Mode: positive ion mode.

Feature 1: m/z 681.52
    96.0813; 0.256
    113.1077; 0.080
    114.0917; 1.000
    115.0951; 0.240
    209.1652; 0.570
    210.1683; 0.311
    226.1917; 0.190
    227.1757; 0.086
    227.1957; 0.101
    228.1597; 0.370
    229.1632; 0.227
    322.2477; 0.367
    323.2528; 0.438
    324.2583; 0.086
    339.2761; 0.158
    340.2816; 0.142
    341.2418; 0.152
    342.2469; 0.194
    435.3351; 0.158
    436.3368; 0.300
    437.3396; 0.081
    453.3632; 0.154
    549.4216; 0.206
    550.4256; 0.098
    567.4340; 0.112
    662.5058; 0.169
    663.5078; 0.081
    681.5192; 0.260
Fragments with one fitting formula: 114.0917 C6H12NO+, 113.1077 C6H13N2+, 96.0813 C6H10N+. No confident formula. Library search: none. Observed at 2.3 min.

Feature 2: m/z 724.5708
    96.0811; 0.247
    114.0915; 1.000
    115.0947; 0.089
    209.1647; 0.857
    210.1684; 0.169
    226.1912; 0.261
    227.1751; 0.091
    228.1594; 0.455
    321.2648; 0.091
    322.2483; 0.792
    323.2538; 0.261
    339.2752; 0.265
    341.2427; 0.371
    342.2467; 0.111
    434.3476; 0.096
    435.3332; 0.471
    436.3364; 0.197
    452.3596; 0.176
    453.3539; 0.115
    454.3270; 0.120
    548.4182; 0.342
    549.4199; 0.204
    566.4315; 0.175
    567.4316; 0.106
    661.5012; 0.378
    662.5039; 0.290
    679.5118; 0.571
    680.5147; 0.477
Fragments with one fitting formula: 114.0915 C6H12NO+, 96.0811 C6H10N+. No confident formula. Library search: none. Observed at 2.3 min.

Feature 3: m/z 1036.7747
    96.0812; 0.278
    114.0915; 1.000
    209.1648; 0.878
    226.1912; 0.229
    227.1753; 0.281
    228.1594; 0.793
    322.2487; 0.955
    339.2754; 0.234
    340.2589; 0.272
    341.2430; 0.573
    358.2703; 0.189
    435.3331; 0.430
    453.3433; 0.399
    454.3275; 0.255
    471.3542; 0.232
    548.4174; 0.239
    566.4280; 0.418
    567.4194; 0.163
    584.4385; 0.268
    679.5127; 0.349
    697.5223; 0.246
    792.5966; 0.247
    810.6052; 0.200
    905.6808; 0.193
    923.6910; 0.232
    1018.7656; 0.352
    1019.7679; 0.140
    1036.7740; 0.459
Fragments with one fitting formula: 114.0915 C6H12NO+, 96.0812 C6H10N+. No confident formula. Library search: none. Observed at 2.3 min.

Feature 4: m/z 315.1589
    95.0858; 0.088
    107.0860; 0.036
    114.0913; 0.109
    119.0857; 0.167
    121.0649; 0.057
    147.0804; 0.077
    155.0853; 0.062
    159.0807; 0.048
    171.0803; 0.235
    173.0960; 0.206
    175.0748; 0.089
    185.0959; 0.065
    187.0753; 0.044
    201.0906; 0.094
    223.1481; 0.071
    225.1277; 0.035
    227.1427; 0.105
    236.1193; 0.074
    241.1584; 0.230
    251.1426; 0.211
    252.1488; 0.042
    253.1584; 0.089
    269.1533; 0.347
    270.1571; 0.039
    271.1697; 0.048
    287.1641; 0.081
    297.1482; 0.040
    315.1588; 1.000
Fragments with one fitting formula: 155.0853 C12H11+, 121.0649 C8H9O+, 119.0857 C9H11+, 114.0913 C6H12NO+, 107.0860 C8H11+, 95.0858 C7H11+. No confident formula. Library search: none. Observed at 2.3 min.

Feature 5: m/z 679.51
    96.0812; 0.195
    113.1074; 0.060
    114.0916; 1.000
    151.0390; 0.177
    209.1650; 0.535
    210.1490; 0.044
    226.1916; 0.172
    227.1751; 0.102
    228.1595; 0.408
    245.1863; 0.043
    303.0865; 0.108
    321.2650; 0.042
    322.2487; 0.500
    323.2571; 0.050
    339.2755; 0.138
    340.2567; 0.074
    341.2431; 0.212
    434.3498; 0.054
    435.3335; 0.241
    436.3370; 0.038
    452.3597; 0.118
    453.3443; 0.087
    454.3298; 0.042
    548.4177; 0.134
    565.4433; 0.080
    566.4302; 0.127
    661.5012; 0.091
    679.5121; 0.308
Fragments with one fitting formula: 114.0916 C6H12NO+, 113.1074 C6H13N2+, 96.0812 C6H10N+. No confident formula. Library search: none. Observed at 2.4 min.

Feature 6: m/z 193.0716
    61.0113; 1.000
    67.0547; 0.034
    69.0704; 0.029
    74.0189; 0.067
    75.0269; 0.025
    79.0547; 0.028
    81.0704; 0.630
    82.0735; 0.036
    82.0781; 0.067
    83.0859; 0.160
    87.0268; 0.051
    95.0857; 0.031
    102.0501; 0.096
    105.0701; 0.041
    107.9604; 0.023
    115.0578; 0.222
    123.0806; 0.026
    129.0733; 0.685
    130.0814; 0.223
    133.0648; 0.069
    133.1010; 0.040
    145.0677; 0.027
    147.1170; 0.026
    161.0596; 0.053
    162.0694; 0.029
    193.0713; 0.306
No confident formula. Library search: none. Observed at 2.4 min.

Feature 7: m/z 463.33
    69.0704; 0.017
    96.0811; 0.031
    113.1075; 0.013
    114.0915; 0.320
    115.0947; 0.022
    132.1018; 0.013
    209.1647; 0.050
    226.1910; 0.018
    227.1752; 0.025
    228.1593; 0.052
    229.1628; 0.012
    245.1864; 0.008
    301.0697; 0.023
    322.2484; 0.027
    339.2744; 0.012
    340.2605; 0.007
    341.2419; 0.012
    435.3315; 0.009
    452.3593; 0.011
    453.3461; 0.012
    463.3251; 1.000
Fragments with one fitting formula: 114.0915 C6H12NO+, 96.0811 C6H10N+, 69.0704 C5H9+. No confident formula. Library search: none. Observed at 2.4 min.

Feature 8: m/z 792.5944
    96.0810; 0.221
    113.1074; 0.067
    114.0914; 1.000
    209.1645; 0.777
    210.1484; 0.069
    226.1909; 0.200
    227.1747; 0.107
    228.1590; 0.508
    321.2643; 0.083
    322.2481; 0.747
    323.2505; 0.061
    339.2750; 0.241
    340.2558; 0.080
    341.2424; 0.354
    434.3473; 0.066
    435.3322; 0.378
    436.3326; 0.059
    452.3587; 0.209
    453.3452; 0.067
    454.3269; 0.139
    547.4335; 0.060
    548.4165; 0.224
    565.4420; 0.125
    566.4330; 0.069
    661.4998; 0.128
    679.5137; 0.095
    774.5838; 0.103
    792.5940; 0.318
Fragments with one fitting formula: 114.0914 C6H12NO+, 113.1074 C6H13N2+, 96.0810 C6H10N+. No confident formula. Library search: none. Observed at 2.4 min.

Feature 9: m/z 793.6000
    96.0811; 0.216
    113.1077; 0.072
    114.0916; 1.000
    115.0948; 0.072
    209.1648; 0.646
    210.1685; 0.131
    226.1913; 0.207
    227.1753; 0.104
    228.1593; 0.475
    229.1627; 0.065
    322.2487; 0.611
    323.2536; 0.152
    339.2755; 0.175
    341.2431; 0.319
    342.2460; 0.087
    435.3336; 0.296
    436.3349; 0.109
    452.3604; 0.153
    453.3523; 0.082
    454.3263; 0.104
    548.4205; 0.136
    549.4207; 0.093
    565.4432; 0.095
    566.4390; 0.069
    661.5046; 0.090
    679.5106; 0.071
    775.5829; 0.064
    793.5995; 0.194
Fragments with one fitting formula: 114.0916 C6H12NO+, 113.1077 C6H13N2+, 96.0811 C6H10N+. No confident formula. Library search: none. Observed at 2.4 min.

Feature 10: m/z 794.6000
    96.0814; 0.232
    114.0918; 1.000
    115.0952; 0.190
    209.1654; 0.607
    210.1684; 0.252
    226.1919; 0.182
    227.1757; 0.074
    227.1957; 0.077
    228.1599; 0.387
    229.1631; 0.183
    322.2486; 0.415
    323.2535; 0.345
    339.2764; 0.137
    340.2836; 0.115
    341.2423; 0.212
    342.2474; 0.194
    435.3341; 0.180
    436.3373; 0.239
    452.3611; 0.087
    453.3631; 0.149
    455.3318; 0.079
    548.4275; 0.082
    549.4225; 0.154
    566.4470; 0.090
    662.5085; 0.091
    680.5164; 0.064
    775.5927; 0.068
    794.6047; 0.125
Fragments with one fitting formula: 114.0918 C6H12NO+, 96.0814 C6H10N+. No confident formula. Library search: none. Observed at 2.4 min.

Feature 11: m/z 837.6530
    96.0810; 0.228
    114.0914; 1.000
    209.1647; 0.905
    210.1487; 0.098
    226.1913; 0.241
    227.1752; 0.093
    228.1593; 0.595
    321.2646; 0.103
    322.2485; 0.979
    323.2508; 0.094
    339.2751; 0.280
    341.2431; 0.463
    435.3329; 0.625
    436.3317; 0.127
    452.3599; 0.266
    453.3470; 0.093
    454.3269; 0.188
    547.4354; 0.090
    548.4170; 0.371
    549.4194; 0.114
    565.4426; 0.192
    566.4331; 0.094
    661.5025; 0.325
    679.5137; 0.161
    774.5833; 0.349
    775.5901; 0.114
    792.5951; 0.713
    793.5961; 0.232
Fragments with one fitting formula: 114.0914 C6H12NO+, 96.0810 C6H10N+. No confident formula. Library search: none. Observed at 2.4 min.

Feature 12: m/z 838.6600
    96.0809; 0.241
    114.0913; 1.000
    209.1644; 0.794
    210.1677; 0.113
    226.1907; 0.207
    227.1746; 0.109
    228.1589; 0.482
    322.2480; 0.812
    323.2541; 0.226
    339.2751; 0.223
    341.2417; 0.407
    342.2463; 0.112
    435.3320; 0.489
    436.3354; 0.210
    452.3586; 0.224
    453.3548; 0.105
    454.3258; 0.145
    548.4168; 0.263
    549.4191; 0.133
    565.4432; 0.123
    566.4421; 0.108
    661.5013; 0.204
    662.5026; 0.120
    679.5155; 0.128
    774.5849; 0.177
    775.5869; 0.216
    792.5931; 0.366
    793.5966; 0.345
Fragments with one fitting formula: 114.0913 C6H12NO+, 96.0809 C6H10N+. No confident formula. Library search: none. Observed at 2.4 min.

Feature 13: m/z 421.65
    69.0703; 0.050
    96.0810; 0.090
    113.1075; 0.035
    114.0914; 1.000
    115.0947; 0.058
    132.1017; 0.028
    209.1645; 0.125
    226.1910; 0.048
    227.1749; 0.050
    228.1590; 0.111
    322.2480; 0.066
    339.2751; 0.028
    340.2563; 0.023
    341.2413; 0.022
Fragments with one fitting formula: 114.0914 C6H12NO+, 96.0810 C6H10N+. No confident formula. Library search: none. Observed at 2.4 min.

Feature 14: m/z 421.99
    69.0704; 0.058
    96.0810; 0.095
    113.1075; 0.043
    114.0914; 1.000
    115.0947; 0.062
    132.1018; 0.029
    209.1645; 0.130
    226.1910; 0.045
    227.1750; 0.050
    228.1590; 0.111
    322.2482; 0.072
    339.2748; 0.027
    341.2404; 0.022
Fragments with one fitting formula: 114.0914 C6H12NO+, 96.0810 C6H10N+, 69.0704 C5H9+. No confident formula. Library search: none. Observed at 2.4 min.

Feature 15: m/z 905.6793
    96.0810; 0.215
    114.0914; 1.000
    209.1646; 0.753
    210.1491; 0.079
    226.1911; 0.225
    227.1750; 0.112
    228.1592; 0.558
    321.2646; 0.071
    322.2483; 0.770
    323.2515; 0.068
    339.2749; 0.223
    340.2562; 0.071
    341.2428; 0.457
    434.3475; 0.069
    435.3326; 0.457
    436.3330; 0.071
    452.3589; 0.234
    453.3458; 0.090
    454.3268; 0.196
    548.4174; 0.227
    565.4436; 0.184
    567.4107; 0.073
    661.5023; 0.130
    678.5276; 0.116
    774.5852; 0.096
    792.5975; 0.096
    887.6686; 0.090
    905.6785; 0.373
Fragments with one fitting formula: 114.0914 C6H12NO+, 96.0810 C6H10N+. No confident formula. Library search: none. Observed at 2.5 min.

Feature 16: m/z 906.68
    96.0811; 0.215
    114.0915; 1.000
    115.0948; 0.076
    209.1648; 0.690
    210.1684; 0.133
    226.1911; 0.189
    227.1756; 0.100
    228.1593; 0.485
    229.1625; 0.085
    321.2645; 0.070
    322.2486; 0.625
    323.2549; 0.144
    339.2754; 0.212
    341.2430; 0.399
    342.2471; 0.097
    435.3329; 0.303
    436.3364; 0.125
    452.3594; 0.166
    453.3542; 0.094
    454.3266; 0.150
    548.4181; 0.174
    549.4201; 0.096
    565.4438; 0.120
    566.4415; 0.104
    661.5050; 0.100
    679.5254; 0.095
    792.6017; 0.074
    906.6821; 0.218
Fragments with one fitting formula: 114.0915 C6H12NO+, 96.0811 C6H10N+. No confident formula. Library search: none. Observed at 2.5 min.

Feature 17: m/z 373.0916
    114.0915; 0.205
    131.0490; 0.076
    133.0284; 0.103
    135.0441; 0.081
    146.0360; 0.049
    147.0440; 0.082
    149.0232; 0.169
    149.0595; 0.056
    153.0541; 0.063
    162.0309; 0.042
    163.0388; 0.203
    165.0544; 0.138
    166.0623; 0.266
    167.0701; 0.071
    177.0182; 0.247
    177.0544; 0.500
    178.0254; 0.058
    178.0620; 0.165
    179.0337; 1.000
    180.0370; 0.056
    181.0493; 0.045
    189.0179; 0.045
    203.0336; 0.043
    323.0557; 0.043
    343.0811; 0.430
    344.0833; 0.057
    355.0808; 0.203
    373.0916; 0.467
Fragments with one fitting formula: 114.0915 C6H12NO+. No confident formula. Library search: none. Observed at 2.5 min.

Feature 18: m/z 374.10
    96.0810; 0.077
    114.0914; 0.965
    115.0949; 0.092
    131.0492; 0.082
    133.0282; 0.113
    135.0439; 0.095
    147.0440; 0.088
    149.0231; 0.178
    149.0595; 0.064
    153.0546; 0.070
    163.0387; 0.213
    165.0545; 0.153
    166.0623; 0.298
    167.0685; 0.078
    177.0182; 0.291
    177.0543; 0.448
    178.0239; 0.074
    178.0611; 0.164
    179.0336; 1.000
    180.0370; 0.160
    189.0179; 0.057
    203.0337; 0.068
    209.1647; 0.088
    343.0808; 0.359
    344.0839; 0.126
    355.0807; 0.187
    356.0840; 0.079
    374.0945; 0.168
Fragments with one fitting formula: 153.0546 C8H9O3+, 114.0914 C6H12NO+, 96.0810 C6H10N+. No confident formula. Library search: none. Observed at 2.6 min.

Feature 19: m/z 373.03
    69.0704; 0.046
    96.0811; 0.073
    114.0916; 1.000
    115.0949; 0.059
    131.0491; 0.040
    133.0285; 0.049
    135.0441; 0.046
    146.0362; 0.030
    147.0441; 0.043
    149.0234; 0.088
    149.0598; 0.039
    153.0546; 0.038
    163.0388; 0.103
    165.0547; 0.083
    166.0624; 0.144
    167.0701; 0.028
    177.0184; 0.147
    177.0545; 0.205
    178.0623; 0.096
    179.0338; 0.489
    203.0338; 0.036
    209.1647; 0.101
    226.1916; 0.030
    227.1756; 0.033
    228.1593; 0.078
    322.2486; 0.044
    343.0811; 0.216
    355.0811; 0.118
Probably not a sample metabolite as such: calcium adduct ion, CaC16H15NO5S+. Observed at 2.6 min.

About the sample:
Sample origin: Euphorbiaceae
MS platform: Q-Exactive Plus
Preparation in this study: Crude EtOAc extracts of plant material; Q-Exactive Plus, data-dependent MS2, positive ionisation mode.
Setting: New Caledonia
Extract: ethyl acetate
Material: plant crude extract
Method: Q-Exactive Plus, ddMS2, positive mode
Study: New Caledonian Euphorbiaceae part1
Tags: euphorbiaceae, new-caledonia
MassIVE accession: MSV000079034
